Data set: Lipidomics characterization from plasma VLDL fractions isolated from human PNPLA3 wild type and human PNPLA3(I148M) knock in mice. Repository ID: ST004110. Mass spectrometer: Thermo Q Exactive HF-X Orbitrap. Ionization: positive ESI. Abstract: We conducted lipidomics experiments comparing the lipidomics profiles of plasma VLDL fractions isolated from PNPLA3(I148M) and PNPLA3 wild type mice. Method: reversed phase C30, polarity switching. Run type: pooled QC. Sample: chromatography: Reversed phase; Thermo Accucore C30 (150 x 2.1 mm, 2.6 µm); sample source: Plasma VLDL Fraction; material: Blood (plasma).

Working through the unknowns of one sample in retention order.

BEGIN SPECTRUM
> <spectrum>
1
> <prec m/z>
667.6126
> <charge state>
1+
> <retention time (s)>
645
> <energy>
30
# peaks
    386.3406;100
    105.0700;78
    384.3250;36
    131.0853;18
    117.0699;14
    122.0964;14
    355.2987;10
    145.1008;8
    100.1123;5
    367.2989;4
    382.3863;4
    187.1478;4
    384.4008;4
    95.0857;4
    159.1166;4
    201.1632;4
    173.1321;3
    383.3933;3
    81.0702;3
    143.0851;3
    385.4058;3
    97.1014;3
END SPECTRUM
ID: Low-mass fragments fit 145.1008 C11H13+, 131.0853 C10H11+, 122.0964 C8H12N+, 117.0699 C9H9+, 105.0700 C8H9+, 100.1123 C6H14N+.

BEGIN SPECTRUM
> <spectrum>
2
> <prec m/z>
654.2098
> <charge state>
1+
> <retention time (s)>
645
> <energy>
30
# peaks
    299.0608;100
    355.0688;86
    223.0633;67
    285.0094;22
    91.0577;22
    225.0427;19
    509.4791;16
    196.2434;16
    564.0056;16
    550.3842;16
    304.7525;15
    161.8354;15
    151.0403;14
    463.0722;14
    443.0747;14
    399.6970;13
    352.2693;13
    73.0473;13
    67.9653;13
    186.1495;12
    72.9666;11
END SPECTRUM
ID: Likely siloxane background ion. A better scan would help confirm this.

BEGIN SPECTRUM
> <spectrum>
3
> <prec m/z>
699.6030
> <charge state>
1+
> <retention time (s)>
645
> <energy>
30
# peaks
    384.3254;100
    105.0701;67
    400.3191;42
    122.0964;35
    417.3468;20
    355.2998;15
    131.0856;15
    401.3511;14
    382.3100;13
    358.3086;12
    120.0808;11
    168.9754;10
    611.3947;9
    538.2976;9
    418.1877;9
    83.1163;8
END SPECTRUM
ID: Tentative composition C44H79N2O4+.
Fragment ions: 417.3468 C26H45N2O2+; 384.3254 C26H42NO+; 382.3100 C26H40NO+; 355.2998 C25H39O+; 131.0856 C10H11+; 122.0964 C8H12N+; 120.0808 C8H10N+; 105.0701 C8H9+
Possible structures for C44H78N2O4 [M+H]+ (probability): CCCCCCC(O)CC=CCCCCCCCC(=O)NCc1cccc(CNC(=O)CCCCCCCCCCC(O)CCCCCC)c1 (in silico) 0.15; something else 0.85

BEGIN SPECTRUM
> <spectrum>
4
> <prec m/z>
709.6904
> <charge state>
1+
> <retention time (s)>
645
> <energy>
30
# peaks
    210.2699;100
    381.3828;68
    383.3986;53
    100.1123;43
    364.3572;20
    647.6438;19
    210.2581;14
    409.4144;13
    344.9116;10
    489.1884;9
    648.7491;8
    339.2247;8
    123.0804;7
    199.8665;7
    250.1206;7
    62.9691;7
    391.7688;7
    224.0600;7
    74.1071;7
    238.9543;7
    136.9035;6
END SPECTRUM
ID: Low-mass fragments fit 123.0804 C8H11O+, 100.1123 C6H14N+. The spectrum may be mixed.

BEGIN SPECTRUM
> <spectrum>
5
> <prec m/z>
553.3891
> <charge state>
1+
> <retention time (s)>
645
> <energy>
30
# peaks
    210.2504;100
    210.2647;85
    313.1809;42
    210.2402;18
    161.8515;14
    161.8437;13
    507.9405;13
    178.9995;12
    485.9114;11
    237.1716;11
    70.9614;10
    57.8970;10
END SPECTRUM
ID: The ion is C30H58NaO5S+. Another ion of the same compound would help confirm this. Some main peaks are unassigned, so the spectrum may be mixed.

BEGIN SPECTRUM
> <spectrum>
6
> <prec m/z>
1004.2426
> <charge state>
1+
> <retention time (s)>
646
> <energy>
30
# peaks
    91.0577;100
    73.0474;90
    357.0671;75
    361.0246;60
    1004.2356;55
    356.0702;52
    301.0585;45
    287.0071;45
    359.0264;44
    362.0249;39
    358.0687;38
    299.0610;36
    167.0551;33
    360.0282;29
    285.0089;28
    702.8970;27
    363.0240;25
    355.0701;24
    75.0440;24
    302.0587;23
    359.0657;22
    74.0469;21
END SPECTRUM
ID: Low-mass fragments fit 75.0440 C3H7O2+. The spectrum may be mixed.

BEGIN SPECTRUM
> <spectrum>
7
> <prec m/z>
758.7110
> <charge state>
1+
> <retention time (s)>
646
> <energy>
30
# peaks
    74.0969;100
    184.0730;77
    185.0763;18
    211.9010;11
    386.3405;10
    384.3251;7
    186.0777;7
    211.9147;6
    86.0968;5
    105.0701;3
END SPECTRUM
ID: Low-mass fragments fit 86.0968 C5H12N+, 74.0969 C4H12N+.

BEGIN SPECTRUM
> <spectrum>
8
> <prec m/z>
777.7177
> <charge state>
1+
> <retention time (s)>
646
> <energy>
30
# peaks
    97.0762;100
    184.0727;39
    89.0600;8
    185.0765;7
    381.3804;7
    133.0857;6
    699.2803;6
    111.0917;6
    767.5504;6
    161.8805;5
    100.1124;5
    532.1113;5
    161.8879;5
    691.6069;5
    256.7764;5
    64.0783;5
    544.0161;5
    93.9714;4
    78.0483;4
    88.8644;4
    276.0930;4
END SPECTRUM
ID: Low-mass fragments fit 133.0857 C6H13O3+, 111.0917 C6H11N2+, 100.1124 C6H14N+, 97.0762 C5H9N2+, 89.0600 C4H9O2+.
